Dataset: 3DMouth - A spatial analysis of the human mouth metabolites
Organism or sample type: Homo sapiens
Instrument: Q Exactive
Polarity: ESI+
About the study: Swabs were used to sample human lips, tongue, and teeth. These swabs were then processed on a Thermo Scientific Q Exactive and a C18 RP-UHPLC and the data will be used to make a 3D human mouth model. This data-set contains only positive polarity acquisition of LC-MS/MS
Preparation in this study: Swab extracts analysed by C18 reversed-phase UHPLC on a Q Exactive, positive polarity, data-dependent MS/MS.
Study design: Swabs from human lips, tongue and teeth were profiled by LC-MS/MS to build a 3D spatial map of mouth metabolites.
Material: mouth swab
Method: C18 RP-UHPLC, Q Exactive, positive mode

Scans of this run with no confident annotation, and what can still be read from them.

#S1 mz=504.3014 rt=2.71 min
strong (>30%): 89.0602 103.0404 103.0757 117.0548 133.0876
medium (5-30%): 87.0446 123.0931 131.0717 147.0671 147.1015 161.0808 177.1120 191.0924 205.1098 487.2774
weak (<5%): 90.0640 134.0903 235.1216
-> Likely formula C21H42O12 ([M+NH4]+, ion C21H46NO12+). Likely class: Carboxylic acids and derivatives. (p = 0.72).
Candidates for C21H42O12 [M+NH4]+, with the chance of each: COC(=O)COCCOCCOCCOCCOCCOCCOCCOCCOCCO: 0.21; not listed: 0.79
Peaks: m/z 87.0446 C4H7O2+; m/z 89.0602 C4H9O2+; m/z 103.0404 C4H7O3+; m/z 103.0757 C5H11O2+; m/z 117.0548 C5H9O3+; m/z 131.0717 C6H11O3+; m/z 147.0671 C6H11O4+; m/z 147.1015 C7H15O3+; m/z 161.0808 C7H13O4+; m/z 177.1120 C8H17O4+; m/z 191.0924 C8H15O5+; m/z 487.2774 C21H43O12+ (NH3 lost)

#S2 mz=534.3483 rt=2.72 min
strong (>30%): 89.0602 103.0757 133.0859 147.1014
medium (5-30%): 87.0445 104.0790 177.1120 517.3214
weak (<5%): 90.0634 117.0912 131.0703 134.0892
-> Likely COCCOCCOCCOCCOCCOCCOCCOCCOCCOCCOCCO (C23H48O12, [M+NH4]+). (p = 0.77).
Candidates for C23H48O12 [M+NH4]+, with the chance of each: COCCOCCOCCOCCOCCOCCOCCOCCOCCOCCOCCO: 0.77; not listed: 0.23
Peaks: m/z 87.0445 C4H7O2+; m/z 89.0602 C4H9O2+; m/z 103.0757 C5H11O2+ (*CCOCCOC); m/z 117.0912 C6H13O2+; m/z 147.1014 C7H15O3+ (*CCOCCOCCOC); m/z 177.1120 C8H17O4+; m/z 517.3214 C23H49O12+ (NH3 lost)

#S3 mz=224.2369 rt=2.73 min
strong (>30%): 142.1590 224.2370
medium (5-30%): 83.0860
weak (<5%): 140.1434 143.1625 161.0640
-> Likely formula C15H29N ([M+H]+, ion C15H30N+). (p = 0.81).
Peaks: m/z 83.0860 C6H11+ (C9H19N lost); m/z 140.1434 C9H18N+ (C6H12 lost); m/z 142.1590 C9H20N+ (C6H10 lost); m/z 224.2370 C15H30N+ (precursor)

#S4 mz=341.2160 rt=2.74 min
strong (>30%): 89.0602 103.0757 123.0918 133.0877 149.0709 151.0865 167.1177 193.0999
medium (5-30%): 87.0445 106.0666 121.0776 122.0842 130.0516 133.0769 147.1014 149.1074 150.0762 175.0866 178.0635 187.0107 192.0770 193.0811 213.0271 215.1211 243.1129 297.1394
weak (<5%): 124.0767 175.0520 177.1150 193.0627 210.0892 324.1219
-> Likely formula C15H32O8 ([M+H]+, ion C15H33O8+). Some main peaks are unassigned, so the spectrum may be mixed.

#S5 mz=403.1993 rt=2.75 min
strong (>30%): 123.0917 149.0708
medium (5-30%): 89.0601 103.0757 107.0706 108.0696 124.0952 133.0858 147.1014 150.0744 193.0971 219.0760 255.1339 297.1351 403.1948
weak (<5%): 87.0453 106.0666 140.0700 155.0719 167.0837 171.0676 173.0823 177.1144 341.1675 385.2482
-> Fragments with one fitting formula: 107.0706 C4H11O3+, 89.0601 C4H9O2+. Possible markers: 89.0601 (polyethylene glycol unit). Formula: undetermined. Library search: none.

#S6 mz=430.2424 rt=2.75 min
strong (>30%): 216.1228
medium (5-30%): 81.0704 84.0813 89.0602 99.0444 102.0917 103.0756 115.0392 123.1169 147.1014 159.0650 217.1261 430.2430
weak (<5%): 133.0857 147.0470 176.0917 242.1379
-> Likely formula C21H35NO8 ([M+H]+, ion C21H36NO8+). (p = 0.76).
Candidates for C21H35NO8 [M+H]+, with the chance of each: COC(=O)CCC(=O)OCCN1C(C)(C)CC(OC(=O)CCC(=O)OC)CC1(C)C: 0.11; CC1(C)CC(OC(=O)CCCC(=O)O)CC(C)(C)N1CCOC(=O)CCCC(=O)O (in silico): 0.03; not listed: 0.86
Peaks: m/z 81.0704 C6H9+; m/z 84.0813 C5H10N+; m/z 89.0602 C4H9O2+; m/z 99.0444 C5H7O2+; m/z 102.0917 C5H12NO+; m/z 103.0756 C5H11O2+; m/z 115.0392 C5H7O3+; m/z 123.1169 C9H15+; m/z 147.1014 C7H15O3+; m/z 159.0650 C7H11O4+; m/z 176.0917 C7H14NO4+; m/z 216.1228 C10H18NO4+; m/z 430.2430 C21H36NO8+ (precursor)

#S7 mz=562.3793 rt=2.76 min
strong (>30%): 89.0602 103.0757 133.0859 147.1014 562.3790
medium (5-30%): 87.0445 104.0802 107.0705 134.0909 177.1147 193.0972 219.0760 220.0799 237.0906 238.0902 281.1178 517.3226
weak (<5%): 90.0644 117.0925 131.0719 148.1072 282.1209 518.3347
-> Ion formula probably C25H56NO12+. (p = 0.70).
Peaks: m/z 87.0445 C4H7O2+; m/z 89.0602 C4H9O2+; m/z 103.0757 C5H11O2+; m/z 107.0705 C4H11O3+; m/z 117.0925 C6H13O2+; m/z 131.0719 C6H11O3+; m/z 147.1014 C7H15O3+; m/z 237.0906 C16H13O2+; m/z 282.1209 C10H20NO8+; m/z 517.3226 C23H49O12+ (C2H7N lost); m/z 562.3790 C25H56NO12+ (precursor)

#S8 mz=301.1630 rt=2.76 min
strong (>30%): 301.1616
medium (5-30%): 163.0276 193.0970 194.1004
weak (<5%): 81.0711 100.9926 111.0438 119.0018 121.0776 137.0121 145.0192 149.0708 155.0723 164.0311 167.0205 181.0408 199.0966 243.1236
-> The ion is C13H26NaO6+. This ion alone may not settle the call.
